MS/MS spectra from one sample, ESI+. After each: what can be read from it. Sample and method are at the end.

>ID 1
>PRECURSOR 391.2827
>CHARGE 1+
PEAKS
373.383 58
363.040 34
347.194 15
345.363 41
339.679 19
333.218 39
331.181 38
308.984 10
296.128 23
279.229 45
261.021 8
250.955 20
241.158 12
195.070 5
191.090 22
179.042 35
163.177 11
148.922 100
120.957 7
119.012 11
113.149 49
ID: Best ion formula, uncertain: C24H39O4+. This scan alone may not settle the call. Some main peaks are unassigned, so the spectrum may be mixed. Retention 2473 s.

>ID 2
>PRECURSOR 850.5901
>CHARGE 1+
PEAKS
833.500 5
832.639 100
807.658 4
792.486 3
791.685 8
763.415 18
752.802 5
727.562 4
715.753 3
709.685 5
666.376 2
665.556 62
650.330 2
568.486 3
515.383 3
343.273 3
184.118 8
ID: Best ion formula, uncertain: C48H85NO9P+. This scan alone may not settle the call. Retention 2477 s.

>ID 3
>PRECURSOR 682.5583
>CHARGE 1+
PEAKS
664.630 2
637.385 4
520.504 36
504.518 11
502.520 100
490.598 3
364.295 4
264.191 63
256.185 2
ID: Reads as inorganic or metal-containing ion. This scan alone may not settle the call. Confidence 0.78. Retention 2481 s.

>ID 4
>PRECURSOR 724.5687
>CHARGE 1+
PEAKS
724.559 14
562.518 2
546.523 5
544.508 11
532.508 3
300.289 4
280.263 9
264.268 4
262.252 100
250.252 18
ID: Tentatively the lipid HexCer 36:3;O2 (C42H77NO8, [M+H]+). Confidence 0.69. Retention 2483 s.
Fragment ions: 250.252 C17H32N+ | 262.252 C18H32N+ | 264.268 C18H34N+ | 280.263 C18H34NO+ | 544.508 C36H66NO2+ | 546.523 C36H68NO2+

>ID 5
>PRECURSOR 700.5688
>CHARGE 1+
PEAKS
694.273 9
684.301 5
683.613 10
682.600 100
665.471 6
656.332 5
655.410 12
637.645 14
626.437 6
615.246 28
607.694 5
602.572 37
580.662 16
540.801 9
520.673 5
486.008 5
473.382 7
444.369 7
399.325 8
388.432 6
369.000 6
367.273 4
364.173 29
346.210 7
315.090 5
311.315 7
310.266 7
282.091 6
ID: Best ion formula, uncertain: C40H78NO8+. Retention 2485 s.

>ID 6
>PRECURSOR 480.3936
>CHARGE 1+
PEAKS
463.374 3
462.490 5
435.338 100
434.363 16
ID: Losses from the precursor: C2H7N to 435.338. Formula candidates: C31H50N3O+ (score 0.17, explains 60%). Retention 2486 s.

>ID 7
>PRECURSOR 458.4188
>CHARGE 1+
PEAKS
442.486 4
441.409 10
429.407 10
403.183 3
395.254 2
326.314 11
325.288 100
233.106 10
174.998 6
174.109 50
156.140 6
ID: The ion is C27H56NO4+. This scan alone may not settle the call. Some main peaks are unassigned, so the spectrum may be mixed. Retention 2489 s.

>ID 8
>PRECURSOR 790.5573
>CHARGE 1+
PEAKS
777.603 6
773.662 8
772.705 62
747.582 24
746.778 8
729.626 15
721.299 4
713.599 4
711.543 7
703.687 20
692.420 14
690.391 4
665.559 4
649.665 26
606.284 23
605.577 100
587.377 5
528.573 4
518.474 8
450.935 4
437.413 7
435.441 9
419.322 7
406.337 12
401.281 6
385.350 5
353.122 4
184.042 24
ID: Best ion formula, uncertain: C42H81NO10P+. This scan alone may not settle the call. Retention 2490 s.

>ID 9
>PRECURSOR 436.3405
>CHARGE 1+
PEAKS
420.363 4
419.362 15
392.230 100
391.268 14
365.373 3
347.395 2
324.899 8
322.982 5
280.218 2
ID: Best ion formula, uncertain: C26H46NO4+. This scan alone may not settle the call. Some main peaks are unassigned, so the spectrum may be mixed. Retention 2494 s.

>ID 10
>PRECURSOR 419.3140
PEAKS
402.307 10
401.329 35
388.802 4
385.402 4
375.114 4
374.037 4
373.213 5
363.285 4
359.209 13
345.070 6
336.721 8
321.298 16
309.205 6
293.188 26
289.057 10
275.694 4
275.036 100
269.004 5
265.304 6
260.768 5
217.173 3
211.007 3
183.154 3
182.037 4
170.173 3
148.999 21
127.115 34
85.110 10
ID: Best ion formula, uncertain: C26H43O4+. Some main peaks are unassigned, so the spectrum may be mixed. Retention 2495 s.

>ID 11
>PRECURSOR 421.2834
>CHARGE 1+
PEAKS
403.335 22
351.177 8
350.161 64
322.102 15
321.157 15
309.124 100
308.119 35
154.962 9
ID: The ion is C27H37N2O2+. This scan alone may not settle the call. Retention 2497 s.

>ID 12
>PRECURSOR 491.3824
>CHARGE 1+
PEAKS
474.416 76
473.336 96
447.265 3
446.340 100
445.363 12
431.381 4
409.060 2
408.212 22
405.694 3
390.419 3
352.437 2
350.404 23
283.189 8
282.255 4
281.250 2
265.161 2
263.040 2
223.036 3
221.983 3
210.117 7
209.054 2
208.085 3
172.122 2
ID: Best ion formula, uncertain: C29H51N2O4+. This scan alone may not settle the call. Some main peaks are unassigned, so the spectrum may be mixed. Retention 2506 s.

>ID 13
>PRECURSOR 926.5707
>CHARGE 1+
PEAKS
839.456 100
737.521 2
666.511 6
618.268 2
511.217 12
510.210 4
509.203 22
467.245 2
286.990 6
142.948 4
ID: Best ion formula, uncertain: C49H85NO13P+. This ion alone may not settle the call. Retention 2507 s.

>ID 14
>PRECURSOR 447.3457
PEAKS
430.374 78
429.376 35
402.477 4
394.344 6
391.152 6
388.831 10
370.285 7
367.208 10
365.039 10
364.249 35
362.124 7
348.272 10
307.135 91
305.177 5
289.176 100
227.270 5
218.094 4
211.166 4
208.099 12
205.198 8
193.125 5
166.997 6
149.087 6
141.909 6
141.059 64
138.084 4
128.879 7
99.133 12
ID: Best ion formula, uncertain: C28H47O4+. This scan alone may not settle the call. Some main peaks are unassigned, so the spectrum may be mixed. Retention 2512 s.

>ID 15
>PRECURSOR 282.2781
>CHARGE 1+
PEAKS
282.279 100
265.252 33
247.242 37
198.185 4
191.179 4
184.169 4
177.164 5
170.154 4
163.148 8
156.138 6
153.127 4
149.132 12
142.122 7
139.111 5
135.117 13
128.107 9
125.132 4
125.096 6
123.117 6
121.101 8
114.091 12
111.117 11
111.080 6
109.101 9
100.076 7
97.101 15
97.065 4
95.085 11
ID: Tentatively the lipid FA 18:1 amide (C18H35NO, [M+H]+). Confidence 0.53. Retention 2513 s.
Fragment ions: 95.085 C7H11+ | 97.065 C6H9O+ | 97.101 C7H13+ | 100.076 C5H10NO+ | 109.101 C8H13+ | 111.080 C7H11O+ | 111.117 C8H15+ | 114.091 C6H12NO+ | 121.101 C9H13+ | 123.117 C9H15+ | 125.096 C8H13O+ | 125.132 C9H17+ | 128.107 C7H14NO+ | 135.117 C10H15+ | 139.111 C9H15O+ | 142.122 C8H16NO+ | 149.132 C11H17+ | 153.127 C10H17O+ | 156.138 C9H18NO+ | 170.154 C10H20NO+ | 184.169 C11H22NO+ (C7H14 lost) | 198.185 C12H24NO+ (C6H12 lost) | 247.242 C18H31+ (H2O + NH3 lost) | 265.252 C18H33O+ (NH3 lost) | 282.279 C18H36NO+ precursor

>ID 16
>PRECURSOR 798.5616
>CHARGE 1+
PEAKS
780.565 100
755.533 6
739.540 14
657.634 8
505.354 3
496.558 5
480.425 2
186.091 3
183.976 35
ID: Best ion formula, uncertain: C44H81NO9P+. This scan alone may not settle the call. Some main peaks are unassigned, so the spectrum may be mixed. Retention 2517 s.

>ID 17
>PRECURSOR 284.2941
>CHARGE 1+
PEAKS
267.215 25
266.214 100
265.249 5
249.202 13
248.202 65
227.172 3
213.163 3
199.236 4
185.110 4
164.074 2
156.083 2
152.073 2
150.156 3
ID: Best ion formula, uncertain: C18H38NO+. This scan alone may not settle the call. Some main peaks are unassigned, so the spectrum may be mixed. Retention 2522 s.

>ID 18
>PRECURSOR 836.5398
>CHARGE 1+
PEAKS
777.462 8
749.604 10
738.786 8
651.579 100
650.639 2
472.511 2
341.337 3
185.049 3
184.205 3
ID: Best ion formula, uncertain: C46H79NO10P+. This scan alone may not settle the call. Retention 2531 s.

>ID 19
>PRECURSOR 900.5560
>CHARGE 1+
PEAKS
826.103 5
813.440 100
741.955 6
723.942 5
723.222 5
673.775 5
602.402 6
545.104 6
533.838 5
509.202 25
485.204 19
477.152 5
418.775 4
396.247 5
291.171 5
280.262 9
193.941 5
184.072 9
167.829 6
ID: The ion is C47H83NO13P+. This ion alone may not settle the call. Retention 2533 s.

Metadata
Source: Mus musculus
Instrument: LTQ Orbitrap Velos
Study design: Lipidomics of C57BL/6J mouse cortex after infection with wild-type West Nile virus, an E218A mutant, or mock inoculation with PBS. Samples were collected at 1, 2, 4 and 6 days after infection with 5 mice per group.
Sample: strain: C57BL/6J; material: brain cortex; method: LC-MS/MS lipidomics, positive mode, C18 150 mm; extract: MPLEx chloroform/methanol, lipid phase; treatment: West Nile virus E218A mutant; time: 1 days
Study: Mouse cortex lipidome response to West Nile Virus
